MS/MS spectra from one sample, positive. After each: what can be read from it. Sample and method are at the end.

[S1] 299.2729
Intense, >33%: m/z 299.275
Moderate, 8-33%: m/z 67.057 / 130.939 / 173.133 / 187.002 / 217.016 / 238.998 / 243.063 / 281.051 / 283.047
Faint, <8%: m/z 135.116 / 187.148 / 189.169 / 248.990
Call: By mass alone: 173.133 C13H17+. No formula scored well. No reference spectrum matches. tR 633 s.

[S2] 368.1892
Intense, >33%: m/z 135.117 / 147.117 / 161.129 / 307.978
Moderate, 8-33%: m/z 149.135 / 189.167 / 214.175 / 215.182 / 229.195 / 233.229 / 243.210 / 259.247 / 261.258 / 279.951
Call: Best ion formula, uncertain: C22H26NO4+. This scan alone may not settle the call. Much of the strong signal is not assigned to this ion. tR 633 s.

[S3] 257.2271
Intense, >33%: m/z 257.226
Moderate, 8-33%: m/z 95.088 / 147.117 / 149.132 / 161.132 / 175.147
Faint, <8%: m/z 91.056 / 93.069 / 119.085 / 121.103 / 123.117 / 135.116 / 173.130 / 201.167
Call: The ion is C19H29+. This scan alone may not settle the call. tR 635 s.

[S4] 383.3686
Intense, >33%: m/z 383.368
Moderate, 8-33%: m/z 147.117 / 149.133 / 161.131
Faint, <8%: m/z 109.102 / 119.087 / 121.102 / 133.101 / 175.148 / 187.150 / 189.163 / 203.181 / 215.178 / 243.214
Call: Best ion formula, uncertain: C28H47+. Class: Steroids and steroid derivatives. tR 635 s.
Possible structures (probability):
Campesterol, CC(C)C(C)CCC(C)C1CCC2C3CC=C4CC(O)CCC4(C)C3CCC12C as [M+H-H2O]+ (0.10)
6alpha-hydroxycampestanol, CC(C)C(C)CCC(C)C1CCC2C3CC(O)C4CC(O)CCC4(C)C3CCC12C as [M+H-2H2O]+ (0.10)
C=C1CCC2(C)C(=CCC3C2CCC2(C)C(C(C)CCCC(C)C)CCC32)C1 as [M+H]+ (0.05)
CC(C)CCCCC(C)C1CCC2C3CC=C4CC(O)CCC4(C)C3CCC12C as [M+H-H2O]+ (in silico) (0.04)
CC(CCCC(C)(C)C)C1CCC2C3CC=C4CC(O)CCC4(C)C3CCC12C as [M+H-H2O]+ (0.04)
none of these (0.67)
Assigned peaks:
383.368: precursor
203.181: C15H23+ (C13H24 lost)
189.163: C14H21+ (C14H26 lost)
187.150: C14H19+ (C14H28 lost)
175.148: C13H19+
149.133: C11H17+
147.117: C11H15+
133.101: C10H13+
121.102: C9H13+
119.087: C9H11+
109.102: C8H13+

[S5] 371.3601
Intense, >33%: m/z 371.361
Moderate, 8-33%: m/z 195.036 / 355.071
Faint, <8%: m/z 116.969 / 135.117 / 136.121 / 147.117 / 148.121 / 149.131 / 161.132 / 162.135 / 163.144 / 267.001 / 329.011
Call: By mass alone: 163.144 C7H19N2O2+, 147.117 C11H15+, 135.117 C10H15+. No formula scored well. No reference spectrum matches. tR 643 s.

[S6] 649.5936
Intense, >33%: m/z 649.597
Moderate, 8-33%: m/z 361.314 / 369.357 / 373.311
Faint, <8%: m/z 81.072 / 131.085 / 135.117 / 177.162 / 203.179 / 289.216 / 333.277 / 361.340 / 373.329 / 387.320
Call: The ion is C45H77O2+. This scan alone may not settle the call. tR 644 s.

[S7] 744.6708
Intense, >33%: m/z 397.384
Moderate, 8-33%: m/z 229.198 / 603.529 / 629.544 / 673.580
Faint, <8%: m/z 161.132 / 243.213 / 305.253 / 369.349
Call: Tentatively CCC=CCC=CCC=CCC=CCC=CCCCCCC(=O)OC1CCC2(C)C(=CCC3C2CCC2(C)C(C(C)CCC(CC)C(C)C)CCC32)C1 or a related isomer (C51H82O2, [M+NH4]+). tR 656 s.
Possible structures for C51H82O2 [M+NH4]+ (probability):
CCC=CCC=CCC=CCC=CCC=CCCCCCC(=O)OC1CCC2(C)C(=CCC3C2CCC2(C)C(C(C)CCC(CC)C(C)C)CCC32)C1 (0.53)
none of these (0.47)
Assigned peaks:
673.580: C46H75NO2+•
397.384: C29H49+
243.213: C18H27+

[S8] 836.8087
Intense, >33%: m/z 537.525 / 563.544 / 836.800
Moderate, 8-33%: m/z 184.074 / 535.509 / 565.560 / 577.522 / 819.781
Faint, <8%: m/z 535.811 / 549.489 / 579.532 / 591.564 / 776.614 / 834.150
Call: Losses from the precursor: NH3 to 819.781. No formula scored well. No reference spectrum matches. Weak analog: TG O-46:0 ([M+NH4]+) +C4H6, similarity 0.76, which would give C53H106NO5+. tR 656 s.

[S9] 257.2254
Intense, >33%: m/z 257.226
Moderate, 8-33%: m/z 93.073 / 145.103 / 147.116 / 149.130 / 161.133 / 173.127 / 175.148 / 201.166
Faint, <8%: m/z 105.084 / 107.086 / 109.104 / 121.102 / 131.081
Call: By mass alone: 161.133 C12H17+, 121.102 C9H13+, 107.086 C8H11+. No formula scored well. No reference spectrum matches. tR 657 s.

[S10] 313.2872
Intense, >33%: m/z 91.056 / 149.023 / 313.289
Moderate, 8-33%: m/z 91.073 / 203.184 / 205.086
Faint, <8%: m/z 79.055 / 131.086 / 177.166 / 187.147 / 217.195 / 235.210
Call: By mass alone: 131.086 C10H11+, 79.055 C6H7+. No formula scored well. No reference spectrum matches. tR 658 s.

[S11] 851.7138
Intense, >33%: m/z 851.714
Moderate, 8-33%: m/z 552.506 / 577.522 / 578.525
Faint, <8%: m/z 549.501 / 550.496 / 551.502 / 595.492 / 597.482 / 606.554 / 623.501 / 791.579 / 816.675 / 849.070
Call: Best ion formula, uncertain: C53H96NaO6+. tR 666 s.
Assigned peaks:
851.714: precursor
623.501: C39H68NaO4+

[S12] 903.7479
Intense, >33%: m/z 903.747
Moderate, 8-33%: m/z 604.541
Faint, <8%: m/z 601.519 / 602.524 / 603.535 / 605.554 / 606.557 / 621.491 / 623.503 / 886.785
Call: Best ion formula, uncertain: C57H100NaO6+. tR 679 s.

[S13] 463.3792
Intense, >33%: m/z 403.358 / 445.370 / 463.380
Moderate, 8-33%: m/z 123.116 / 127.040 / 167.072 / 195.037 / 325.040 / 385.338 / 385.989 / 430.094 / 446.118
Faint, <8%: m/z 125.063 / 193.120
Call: Best ion formula, uncertain: C29H51O4+. tR 680 s.
Possible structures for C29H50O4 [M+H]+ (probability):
CC(=O)C12OC(C)(CCCC(C)CCCC(C)CCCC(C)C)CCC1(O)C(=O)C(C)=C2C (0.11)
Alpha-Tocospiro A, CC(=O)C1(O)C(C)=C(C)C(=O)C12CCC(C)(CCCC(C)CCCC(C)CCCC(C)C)O2 (0.09)
CC(C)CCCC(C)C1CCC2C3C4OC(C)C5(CCC(O)CC5(O)C4(C)O)C3CCC12C (0.04)
none of these (0.76)
Assigned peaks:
463.380: precursor
445.370: C29H49O3+ (H2O lost)
403.358: C27H47O2+ (C2H4O2 lost)
127.040: C6H7O3+
123.116: C9H15+

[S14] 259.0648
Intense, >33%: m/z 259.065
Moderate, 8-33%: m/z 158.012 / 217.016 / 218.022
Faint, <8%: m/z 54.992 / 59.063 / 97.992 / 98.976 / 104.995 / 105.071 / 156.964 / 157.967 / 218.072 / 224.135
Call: Reads as iron adduct ion (FeC13H17NO+). tR 686 s.

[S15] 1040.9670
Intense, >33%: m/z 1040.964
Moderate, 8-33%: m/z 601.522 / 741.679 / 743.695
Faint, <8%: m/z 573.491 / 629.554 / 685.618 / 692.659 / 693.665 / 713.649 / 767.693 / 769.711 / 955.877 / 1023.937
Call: Best ion formula, uncertain: C67H126NO6+. tR 697 s.
Assigned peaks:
1040.964: precursor
1023.937: C67H123O6+ (NH3 lost)
955.877: C62H115O6+ (C5H11N lost)
769.711: C51H93O4+
767.693: C51H91O4+
743.695: C49H91O4+
741.679: C49H89O4+
713.649: C47H85O4+
692.659: C44H86NO4+
685.618: C45H81O4+
629.554: C41H73O4+
601.522: C39H69O4+
573.491: C37H65O4+

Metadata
Sample origin: Rattus norvegicus
Method: QTOF positive mode
Material: plasma
Data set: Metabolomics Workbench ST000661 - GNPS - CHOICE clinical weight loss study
